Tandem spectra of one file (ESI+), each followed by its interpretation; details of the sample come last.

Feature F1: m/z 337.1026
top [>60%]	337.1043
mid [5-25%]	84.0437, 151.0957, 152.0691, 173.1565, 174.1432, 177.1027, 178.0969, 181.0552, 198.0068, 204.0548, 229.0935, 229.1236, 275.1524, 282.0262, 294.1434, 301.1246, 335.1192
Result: Tentative composition C18H18NaO5+. Another ion of the same compound would help confirm this. Eluted at 94 s.

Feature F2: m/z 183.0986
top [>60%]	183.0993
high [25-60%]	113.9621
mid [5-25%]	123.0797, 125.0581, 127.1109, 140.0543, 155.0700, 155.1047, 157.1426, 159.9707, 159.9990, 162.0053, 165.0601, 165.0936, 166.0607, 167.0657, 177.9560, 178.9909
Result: Tentative composition C8H16NaO3+. This scan alone may not settle the call. Much of the strong signal is not assigned to this ion. Eluted at 96 s.

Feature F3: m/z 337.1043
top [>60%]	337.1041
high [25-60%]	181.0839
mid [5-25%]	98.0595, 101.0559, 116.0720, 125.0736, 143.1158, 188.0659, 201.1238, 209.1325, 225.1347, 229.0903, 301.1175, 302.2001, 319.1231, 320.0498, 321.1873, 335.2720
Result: Tentative composition C18H18NaO5+. Another ion of the same compound would help confirm this. Much of the strong signal is not assigned to this ion. Eluted at 100 s.

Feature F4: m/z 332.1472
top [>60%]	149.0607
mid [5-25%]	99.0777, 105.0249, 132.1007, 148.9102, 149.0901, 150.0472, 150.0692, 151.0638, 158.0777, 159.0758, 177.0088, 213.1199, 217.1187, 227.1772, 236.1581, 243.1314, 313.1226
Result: Tentative composition C18H22NO5+. This scan alone may not settle the call. Much of the strong signal is not assigned to this ion. Eluted at 100 s.

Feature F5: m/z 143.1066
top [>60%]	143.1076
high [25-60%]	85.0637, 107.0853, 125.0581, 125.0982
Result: Assigned ions: 107.0853 C8H11+, 85.0637 C5H9O+. Likely formula C8H14O2 ([M+H]+, ion C8H15O2+). Confidence 0.86. Eluted at 101 s.
Chance of each structure for C8H14O2 [M+H]+: gamma-Octanolactone, CCCCC1CCC(=O)O1: 34%; 6-oxabicyclo[3.2.2]nonan-4-ol, OC1CCC2CCC1OC2: 8%; 2,5-dimethylcyclohex-4-ene-1,3-diol, CC1=CC(O)C(C)C(O)C1: 6%; not listed: 52%

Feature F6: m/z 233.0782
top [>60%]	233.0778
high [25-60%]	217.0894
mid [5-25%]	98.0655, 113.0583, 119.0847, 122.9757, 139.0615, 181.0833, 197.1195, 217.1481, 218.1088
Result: Tentative composition C11H14NaO4+. Another ion of the same compound would help confirm this. Eluted at 104 s.

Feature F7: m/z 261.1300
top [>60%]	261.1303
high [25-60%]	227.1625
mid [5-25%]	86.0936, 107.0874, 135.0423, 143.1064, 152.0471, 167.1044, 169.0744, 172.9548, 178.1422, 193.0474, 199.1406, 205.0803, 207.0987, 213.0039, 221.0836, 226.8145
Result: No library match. No formula scored well. Losses from the precursor: 3 H2O to 207.0987. Low-mass fragments fit 107.0874 C8H11+. Eluted at 108 s.

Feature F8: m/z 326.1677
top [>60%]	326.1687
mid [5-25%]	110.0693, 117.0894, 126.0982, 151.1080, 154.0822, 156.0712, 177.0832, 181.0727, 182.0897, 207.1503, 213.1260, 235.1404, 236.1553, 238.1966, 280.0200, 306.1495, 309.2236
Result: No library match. No formula scored well. Eluted at 110 s.

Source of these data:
Organism or sample type: Homo sapiens
MS platform: maXis
Sample metadata: method: reverse phase C18, positive ESI, Maxis Impact II; material: skin swab, armpit; clinical group: healthy; time: Week 12
Title: Lululemon clothes study
